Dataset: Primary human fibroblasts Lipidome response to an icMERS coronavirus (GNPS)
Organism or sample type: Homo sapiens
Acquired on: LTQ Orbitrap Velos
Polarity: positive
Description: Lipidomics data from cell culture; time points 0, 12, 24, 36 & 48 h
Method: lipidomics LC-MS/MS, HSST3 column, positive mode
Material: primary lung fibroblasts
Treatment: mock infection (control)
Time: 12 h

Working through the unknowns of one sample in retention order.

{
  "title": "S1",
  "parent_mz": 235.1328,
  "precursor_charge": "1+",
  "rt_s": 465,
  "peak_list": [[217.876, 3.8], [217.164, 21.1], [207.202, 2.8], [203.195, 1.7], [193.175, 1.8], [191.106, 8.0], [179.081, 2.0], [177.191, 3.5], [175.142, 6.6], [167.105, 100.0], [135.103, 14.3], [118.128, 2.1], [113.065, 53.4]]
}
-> Composition C14H19O3+; not identified further. This scan alone may not settle the call. Much of the strong signal is not assigned to this ion.

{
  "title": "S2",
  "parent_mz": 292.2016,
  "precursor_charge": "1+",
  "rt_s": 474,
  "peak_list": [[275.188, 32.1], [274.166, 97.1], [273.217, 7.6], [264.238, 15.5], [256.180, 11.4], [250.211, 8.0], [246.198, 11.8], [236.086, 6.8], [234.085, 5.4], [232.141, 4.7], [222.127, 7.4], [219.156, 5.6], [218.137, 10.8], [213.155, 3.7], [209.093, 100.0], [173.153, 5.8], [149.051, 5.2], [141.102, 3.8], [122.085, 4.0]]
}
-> Mass differences fit 2 H2O to 256.180, CH2O2 to 246.198.

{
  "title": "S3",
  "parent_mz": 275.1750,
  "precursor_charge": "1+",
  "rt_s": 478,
  "peak_list": [[258.298, 3.2], [257.186, 46.6], [247.185, 9.7], [243.236, 9.1], [233.186, 9.1], [231.208, 2.1], [229.209, 8.0], [219.113, 100.0, "C12H15N2O2+ (C4H8 lost)"], [218.176, 5.7], [217.208, 11.3], [215.189, 8.3], [203.221, 2.4], [189.190, 5.8], [187.147, 4.6, "C14H19+ (C2H4N2O2 lost)"], [179.220, 2.5], [177.168, 2.4], [149.123, 3.9], [137.138, 2.2]]
}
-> Tentative composition C16H23N2O2+.

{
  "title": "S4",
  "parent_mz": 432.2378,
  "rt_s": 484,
  "peak_list": [[387.180, 9.8, "C22H27O6+ (C2H7N lost)"], [267.122, 10.1, "C14H19O5+"], [147.065, 10.1, "C6H11O4+"], [129.054, 7.6, "C6H9O3+"], [121.065, 36.5, "C8H9O+"], [119.049, 2.6], [111.044, 2.3], [105.070, 100.0, "C8H9+"], [93.070, 1.2]]
}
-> Tentative composition C24H34NO6+.

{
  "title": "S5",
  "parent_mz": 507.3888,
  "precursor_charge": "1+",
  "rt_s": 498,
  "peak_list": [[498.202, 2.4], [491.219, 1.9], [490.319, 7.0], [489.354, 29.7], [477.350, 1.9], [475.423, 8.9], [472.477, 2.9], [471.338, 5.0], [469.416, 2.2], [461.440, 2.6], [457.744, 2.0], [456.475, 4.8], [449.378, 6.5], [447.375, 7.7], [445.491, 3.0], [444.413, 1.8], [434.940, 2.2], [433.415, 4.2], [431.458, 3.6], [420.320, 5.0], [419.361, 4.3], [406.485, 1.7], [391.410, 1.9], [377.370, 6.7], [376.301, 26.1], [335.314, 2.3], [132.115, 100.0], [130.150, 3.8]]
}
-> Tentative composition C28H51N4O4+. This scan alone may not settle the call.

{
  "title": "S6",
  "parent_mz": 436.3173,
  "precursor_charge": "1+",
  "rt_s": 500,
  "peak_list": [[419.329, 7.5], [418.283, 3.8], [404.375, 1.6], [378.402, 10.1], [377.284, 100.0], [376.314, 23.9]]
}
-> Formula candidates: C29H42NO2+ 0.17.

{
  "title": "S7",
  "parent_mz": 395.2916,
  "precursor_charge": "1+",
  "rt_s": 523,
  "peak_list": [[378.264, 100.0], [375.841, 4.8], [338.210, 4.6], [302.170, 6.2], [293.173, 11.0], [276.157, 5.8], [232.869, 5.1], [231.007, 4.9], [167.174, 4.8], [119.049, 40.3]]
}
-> Formula candidates: C22H39N2O4+ 0.63. Assuming C22H39N2O4+: assigned ions: 378.264 C22H36NO4+, 293.173 C17H25O4+, 119.049 C8H7O+. Mass differences fit NH3 to 378.264.

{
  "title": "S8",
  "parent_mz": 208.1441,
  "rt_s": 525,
  "peak_list": [[208.143, 100.0, "precursor"], [191.117, 0.9, "C11H15N2O+ (NH3 lost)"], [165.090, 0.7], [163.111, 0.5], [151.075, 1.3], [150.099, 0.5], [149.096, 1.1, "C10H13O+ (CH5N3 lost)"], [125.071, 3.5, "C6H9N2O+ (C5H9N lost)"]]
}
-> C11H18N3O+; most likely C11H17N3O as [M+H]+. No structure assigned.

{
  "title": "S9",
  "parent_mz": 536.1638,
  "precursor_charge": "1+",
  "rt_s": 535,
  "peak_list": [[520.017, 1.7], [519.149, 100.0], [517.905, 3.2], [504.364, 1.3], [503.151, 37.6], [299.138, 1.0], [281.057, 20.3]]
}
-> Reads as siloxane background ion. This scan alone may not settle the call.

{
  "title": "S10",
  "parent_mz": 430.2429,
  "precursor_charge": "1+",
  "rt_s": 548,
  "peak_list": [[413.255, 17.4], [412.304, 9.5], [398.312, 2.1], [395.325, 2.9], [384.457, 2.5], [370.286, 2.8], [369.305, 1.3], [367.298, 2.1], [354.351, 1.2], [342.045, 13.2], [341.036, 4.0], [328.343, 2.0], [320.934, 27.0], [319.967, 2.6], [318.908, 14.8], [312.246, 1.1], [311.382, 1.7], [298.208, 7.2], [295.221, 1.5], [255.103, 2.3], [242.147, 1.9], [217.138, 1.8], [216.102, 100.0, "C13H14NO2+"], [211.002, 1.7], [209.001, 4.2], [176.120, 1.3], [159.060, 1.3], [123.012, 2.7]]
}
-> [M+H]+ of C21H35NO8; best candidate, uncertain: COC(=O)CCC(=O)OCCN1C(C)(C)CC(OC(=O)CCC(=O)OC)CC1(C)C. Class: Carboxylic acids and derivatives. This scan alone may not settle the call.
Candidates for C21H35NO8 [M+H]+, with the chance of each: COC(=O)CCC(=O)OCCN1C(C)(C)CC(OC(=O)CCC(=O)OC)CC1(C)C: 63%; other: 37%

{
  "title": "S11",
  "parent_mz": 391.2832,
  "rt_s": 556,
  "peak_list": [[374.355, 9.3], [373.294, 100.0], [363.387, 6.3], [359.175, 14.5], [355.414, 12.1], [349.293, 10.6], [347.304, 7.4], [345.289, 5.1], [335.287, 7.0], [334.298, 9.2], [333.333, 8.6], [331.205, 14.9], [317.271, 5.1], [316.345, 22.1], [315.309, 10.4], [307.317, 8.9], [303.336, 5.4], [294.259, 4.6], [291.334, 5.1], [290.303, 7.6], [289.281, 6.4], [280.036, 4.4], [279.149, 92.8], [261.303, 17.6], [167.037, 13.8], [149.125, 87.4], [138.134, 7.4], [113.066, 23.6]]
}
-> Tentative composition C24H39O4+.

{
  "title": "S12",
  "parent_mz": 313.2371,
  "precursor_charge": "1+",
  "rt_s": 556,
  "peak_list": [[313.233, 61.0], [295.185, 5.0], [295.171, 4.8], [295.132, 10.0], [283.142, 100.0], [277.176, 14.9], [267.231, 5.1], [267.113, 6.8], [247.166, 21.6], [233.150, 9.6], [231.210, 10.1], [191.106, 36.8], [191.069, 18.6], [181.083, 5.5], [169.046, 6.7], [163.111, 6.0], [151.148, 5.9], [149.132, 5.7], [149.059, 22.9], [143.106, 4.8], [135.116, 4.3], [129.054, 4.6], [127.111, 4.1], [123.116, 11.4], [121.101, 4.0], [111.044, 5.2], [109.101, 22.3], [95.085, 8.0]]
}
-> Tentative composition C18H33O4+. This scan alone may not settle the call.

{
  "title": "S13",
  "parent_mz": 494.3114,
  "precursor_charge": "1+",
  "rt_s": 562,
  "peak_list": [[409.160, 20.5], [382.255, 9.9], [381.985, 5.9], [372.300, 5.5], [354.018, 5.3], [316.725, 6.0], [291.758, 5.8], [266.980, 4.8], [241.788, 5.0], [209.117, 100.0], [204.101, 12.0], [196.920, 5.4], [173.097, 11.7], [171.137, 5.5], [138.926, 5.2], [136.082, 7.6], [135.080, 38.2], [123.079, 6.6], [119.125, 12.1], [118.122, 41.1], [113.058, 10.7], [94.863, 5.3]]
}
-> Formula candidates: C27H44NO7+ 0.25. By mass alone: 118.122 C6H16NO+.

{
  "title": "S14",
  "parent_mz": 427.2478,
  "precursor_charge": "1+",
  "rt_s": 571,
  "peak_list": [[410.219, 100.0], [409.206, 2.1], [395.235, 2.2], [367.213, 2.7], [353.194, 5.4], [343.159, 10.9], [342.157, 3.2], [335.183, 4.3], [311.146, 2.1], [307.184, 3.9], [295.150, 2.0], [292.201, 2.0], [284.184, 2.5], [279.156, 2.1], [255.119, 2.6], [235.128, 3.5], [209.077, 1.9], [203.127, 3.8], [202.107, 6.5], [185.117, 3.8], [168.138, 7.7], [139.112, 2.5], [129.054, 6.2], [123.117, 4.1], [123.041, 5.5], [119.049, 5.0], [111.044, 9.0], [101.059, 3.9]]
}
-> Mass differences fit NH3 to 410.219.

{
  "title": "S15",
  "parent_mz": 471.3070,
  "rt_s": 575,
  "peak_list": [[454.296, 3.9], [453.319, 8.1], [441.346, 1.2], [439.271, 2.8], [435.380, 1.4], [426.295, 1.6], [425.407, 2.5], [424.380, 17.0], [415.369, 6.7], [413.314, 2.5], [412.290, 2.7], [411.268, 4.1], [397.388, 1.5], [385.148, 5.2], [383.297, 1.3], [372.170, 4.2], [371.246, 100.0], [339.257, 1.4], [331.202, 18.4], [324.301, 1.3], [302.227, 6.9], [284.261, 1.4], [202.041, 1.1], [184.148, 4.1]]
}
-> Tentative composition C24H43N2O7+. This scan alone may not settle the call.
